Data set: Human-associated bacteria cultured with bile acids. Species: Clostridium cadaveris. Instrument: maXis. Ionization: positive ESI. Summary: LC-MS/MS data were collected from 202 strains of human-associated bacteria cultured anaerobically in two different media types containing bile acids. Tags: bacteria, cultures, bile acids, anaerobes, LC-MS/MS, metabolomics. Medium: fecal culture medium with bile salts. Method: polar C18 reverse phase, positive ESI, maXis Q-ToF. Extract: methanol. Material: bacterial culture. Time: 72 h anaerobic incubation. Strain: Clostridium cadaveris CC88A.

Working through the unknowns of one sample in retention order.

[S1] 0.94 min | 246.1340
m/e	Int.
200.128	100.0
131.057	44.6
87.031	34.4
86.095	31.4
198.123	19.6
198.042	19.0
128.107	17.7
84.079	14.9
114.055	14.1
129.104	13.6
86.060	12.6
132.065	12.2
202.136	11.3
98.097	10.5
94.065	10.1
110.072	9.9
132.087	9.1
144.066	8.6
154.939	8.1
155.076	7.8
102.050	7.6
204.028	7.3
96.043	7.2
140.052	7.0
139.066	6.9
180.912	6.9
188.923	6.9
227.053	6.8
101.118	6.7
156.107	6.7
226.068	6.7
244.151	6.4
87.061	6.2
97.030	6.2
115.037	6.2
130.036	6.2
Likely formula C11H19NO5 ([M+H]+, ion C11H20NO5+). Likely class: Carboxylic acids and derivatives. Estimated probability 0.77.
Fragment ions: 200.128 = C10H18NO3+ loss of CH2O2; 144.066 = C6H10NO3+ loss of C5H10O2; 132.065 = C5H10NO3+ loss of C6H10O2; 128.107 = C7H14NO+ loss of C4H6O4; 114.055 = C5H8NO2+ loss of C6H12O3; 98.097 = C6H12N+ loss of C5H8O5; 94.065 = C6H8N+ loss of C5H12O5; 86.095 = C5H12N+ loss of C6H8O5; 86.060 = C4H8NO+ loss of C7H12O4

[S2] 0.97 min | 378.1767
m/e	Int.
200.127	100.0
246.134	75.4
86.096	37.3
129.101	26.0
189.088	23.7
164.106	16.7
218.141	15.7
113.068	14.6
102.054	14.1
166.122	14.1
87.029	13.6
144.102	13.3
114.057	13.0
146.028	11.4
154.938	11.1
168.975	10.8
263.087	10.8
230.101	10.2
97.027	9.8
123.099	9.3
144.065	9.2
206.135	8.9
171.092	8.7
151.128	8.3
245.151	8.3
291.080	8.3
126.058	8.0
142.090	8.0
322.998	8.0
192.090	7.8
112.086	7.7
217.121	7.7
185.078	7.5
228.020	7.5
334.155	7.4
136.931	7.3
Tentative composition C16H28NO9+. A better scan would help confirm this. Estimated probability 0.78.
Fragment ions: 246.134 = C11H20NO5+ loss of C5H8O4; 230.101 = C10H16NO5+ loss of C6H12O4; 217.121 = C14H17O2+ loss of C2H11NO7; 200.127 = C10H18NO3+ loss of C6H10O6; 166.122 = C10H16NO+; 164.106 = C10H14NO+; 144.102 = C7H14NO2+; 144.065 = C6H10NO3+; 102.054 = C4H8NO2+; 97.027 = C5H5O2+; 86.096 = C5H12N+

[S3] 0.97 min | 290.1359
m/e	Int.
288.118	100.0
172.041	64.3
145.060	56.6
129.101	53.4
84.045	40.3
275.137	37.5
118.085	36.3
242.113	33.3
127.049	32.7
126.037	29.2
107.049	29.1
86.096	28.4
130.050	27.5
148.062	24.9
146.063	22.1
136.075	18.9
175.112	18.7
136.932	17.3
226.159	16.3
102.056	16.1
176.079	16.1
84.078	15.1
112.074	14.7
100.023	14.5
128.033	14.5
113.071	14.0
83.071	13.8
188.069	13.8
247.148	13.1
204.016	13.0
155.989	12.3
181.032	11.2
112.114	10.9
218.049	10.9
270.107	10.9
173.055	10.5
Tentative composition C11H20N3O6+. A better scan would help confirm this.

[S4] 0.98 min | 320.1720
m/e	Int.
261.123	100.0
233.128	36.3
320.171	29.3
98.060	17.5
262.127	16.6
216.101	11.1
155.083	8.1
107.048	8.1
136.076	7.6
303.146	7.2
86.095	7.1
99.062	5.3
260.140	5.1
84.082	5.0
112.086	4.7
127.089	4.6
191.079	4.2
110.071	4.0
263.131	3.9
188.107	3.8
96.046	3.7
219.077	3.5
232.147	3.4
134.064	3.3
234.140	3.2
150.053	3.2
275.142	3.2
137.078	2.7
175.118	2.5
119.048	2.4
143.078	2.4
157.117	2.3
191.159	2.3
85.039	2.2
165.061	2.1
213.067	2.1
[M+H]+ of C15H21N5O3; a weak lead is N=C(N)NCCCC1NC(=O)C(Cc2ccc(O)cc2)NC1=O or something close to it. Estimated probability 0.64.
Chance of each structure for C15H21N5O3 [M+H]+: N=C(N)NCCCC1NC(=O)C(Cc2ccc(O)cc2)NC1=O, p=64%; none of these, p=36%
Fragment ions: 320.171 = precursor; 261.123 = C14H17N2O3+ loss of CH5N3; 233.128 = C13H17N2O2+ loss of C2H5N3O; 216.101 = C13H14NO2+ loss of C2H8N4O; 112.086 = C5H10N3+; 107.048 = C7H7O+; 98.060 = C5H8NO+

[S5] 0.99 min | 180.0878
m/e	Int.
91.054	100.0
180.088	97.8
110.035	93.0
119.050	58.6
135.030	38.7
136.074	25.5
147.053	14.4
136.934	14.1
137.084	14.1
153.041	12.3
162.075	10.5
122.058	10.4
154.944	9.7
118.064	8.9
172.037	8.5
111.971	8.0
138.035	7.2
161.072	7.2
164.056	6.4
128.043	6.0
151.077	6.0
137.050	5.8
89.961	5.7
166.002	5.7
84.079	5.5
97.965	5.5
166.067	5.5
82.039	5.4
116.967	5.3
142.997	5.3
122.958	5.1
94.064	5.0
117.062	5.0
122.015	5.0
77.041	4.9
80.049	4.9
Likely formula C7H9N5O ([M+H]+, ion C7H10N5O+).

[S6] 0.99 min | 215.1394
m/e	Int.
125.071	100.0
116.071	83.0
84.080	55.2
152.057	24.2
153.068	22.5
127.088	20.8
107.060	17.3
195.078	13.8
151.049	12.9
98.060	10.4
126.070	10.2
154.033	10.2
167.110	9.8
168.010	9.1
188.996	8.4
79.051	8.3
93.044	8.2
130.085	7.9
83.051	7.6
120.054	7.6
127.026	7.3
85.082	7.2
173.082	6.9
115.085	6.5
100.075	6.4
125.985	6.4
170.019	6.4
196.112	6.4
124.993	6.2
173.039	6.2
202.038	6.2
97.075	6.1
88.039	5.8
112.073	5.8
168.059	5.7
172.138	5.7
Likely formula C10H18N2O3 ([M+H]+, ion C10H19N2O3+). Likely class: Carboxylic acids and derivatives. Estimated probability 0.80.
Fragment ions: 130.085 = C6H12NO2+ loss of C4H7NO; 125.071 = C6H9N2O+ loss of C4H10O2; 116.071 = C5H10NO2+ loss of C5H9NO; 107.060 = C6H7N2+ loss of C4H12O3; 100.075 = C5H10NO+ loss of C5H9NO2; 98.060 = C5H8NO+ loss of C5H11NO2; 93.044 = C5H5N2+ loss of C5H14O3; 88.039 = C3H6NO2+ loss of C7H13NO; 84.080 = C5H10N+ loss of C5H9NO3

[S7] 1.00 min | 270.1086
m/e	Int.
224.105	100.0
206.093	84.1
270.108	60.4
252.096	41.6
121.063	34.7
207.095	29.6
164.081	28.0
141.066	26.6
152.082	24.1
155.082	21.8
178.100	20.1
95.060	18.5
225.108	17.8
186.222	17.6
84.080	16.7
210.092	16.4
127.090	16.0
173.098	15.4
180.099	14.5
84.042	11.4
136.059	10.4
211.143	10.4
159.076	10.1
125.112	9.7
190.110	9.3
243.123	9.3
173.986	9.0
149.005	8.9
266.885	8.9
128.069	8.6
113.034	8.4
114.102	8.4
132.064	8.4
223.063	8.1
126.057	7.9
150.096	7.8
Tentative composition C11H16N3O5+.

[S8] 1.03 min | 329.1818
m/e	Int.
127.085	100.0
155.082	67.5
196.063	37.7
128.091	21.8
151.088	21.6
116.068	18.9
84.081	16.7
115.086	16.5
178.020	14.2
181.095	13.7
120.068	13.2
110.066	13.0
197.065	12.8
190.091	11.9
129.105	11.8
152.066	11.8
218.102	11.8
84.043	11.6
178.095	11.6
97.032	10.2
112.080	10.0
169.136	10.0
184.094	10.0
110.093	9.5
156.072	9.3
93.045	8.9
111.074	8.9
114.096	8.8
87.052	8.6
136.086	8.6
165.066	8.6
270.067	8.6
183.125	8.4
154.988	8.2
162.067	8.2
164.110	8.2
Tentative composition C14H25N4O5+. A better scan would help confirm this. Estimated probability 0.75.
Fragment ions: 218.102 = C9H16NO5+ loss of C5H9N3; 196.063 = C12H8N2O+•; 165.066 = C8H9N2O2+ loss of C6H16N2O3; 162.067 = C8H8N3O+ loss of C6H17NO4; 155.082 = C7H11N2O2+ loss of C7H14N2O3; 152.066 = C3H10N3O4+ loss of C11H15NO; 136.086 = C7H10N3+ loss of C7H15NO5; 120.068 = C7H8N2+•; 115.086 = C5H11N2O+; 93.045 = C5H5N2+; 84.081 = C5H10N+

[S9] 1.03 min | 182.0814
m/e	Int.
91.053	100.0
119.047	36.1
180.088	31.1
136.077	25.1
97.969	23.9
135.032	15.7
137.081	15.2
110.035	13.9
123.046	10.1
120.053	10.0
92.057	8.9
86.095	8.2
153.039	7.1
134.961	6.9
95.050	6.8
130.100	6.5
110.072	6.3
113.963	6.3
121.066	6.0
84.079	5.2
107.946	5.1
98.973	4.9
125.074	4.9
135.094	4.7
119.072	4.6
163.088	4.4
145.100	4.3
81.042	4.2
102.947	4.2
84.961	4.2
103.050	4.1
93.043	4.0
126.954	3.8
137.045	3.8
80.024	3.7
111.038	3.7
Composition C9H12NO3+; not identified further.

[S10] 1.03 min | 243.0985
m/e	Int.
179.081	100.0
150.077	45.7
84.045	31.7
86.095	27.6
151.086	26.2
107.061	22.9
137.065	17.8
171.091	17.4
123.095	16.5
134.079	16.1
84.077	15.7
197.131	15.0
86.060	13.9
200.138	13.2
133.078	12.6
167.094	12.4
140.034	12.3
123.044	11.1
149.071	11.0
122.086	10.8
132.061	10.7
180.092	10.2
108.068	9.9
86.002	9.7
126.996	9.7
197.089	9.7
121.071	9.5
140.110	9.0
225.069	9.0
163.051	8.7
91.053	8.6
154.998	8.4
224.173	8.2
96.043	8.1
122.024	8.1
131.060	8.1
Mass differences fit CH2O2 + H2O to 179.081. Small ions: 171.091 C11H11N2+, 151.086 C8H11N2O+, 150.077 C6H8N5+, 140.034 C6H6NO3+, 123.044 C7H7O2+, 107.061 C6H7N2+, 86.060 C4H8NO+.

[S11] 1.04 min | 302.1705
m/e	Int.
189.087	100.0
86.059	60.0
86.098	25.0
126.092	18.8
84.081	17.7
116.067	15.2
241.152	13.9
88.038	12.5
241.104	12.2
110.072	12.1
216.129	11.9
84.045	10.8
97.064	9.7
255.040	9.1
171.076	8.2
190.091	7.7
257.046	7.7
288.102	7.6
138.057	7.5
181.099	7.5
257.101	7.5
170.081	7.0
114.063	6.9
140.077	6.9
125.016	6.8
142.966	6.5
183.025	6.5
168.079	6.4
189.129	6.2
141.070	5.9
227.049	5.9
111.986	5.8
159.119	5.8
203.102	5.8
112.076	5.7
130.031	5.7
Composition C13H24N3O5+; not identified further. A better scan would help confirm this.

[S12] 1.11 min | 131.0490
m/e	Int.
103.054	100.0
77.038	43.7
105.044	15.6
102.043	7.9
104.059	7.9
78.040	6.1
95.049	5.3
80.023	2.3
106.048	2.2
Composition C9H7O+; not identified further. A better scan would help confirm this. Estimated probability 0.98.
Fragment ions: 103.054 = C8H7+ loss of CO; 77.038 = C6H5+ loss of C3H2O

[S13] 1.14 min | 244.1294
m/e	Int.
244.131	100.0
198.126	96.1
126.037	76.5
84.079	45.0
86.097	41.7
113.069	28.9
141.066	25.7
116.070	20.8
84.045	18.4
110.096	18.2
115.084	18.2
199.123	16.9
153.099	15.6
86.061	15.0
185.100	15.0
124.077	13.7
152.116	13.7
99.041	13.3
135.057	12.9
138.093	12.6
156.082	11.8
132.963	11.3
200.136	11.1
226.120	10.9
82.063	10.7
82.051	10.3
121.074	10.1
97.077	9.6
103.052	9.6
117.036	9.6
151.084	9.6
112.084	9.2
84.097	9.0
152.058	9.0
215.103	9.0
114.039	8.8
Small ions: 116.070 C5H10NO2+, 110.096 C7H12N+, 86.097 C5H12N+, 84.045 C4H6NO+.

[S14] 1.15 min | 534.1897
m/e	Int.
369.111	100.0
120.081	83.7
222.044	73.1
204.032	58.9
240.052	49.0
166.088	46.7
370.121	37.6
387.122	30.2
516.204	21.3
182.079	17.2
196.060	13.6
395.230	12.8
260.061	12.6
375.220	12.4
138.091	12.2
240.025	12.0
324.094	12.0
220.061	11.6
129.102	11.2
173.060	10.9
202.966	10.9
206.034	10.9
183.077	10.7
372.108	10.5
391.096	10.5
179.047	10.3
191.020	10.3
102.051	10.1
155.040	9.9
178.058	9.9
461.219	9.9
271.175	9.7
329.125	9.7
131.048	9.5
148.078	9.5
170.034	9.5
Small ions: 138.091 C8H12NO+, 129.102 C6H13N2O+, 120.081 C8H10N+.

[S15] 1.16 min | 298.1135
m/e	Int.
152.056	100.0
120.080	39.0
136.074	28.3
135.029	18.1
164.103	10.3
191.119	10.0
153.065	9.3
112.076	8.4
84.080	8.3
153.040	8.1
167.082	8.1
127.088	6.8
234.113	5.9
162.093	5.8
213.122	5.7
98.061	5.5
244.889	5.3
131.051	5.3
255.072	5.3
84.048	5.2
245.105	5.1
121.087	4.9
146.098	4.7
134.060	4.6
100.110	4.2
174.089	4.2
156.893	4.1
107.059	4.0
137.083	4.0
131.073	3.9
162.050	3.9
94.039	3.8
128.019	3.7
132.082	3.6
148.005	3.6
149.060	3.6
Tentative composition C11H16N5O5+. A better scan would help confirm this. Estimated probability 0.83.
Fragment ions: 255.072 = C9H11N4O5+ loss of C2H5N; 153.065 = C7H9N2O2+ loss of C4H7N3O3; 153.040 = C5H5N4O2+ loss of C6H11NO3; 152.056 = C5H6N5O+ loss of C6H10O4; 134.060 = C8H8NO+ loss of C3H8N4O4; 120.080 = C8H10N+ loss of C3H6N4O5; 84.080 = C5H10N+

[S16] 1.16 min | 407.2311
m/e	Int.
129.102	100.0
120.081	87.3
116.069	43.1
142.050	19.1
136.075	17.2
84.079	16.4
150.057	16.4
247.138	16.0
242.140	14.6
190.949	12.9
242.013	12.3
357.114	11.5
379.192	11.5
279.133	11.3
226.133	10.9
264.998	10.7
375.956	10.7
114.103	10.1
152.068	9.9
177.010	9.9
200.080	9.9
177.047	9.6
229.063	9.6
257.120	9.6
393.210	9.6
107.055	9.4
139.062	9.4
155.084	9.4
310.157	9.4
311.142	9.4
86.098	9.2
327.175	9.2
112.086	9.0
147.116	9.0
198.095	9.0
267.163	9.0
Small ions: 147.116 C11H15+, 142.050 C6H8NO3+, 129.102 C6H13N2O+, 112.086 C5H10N3+.
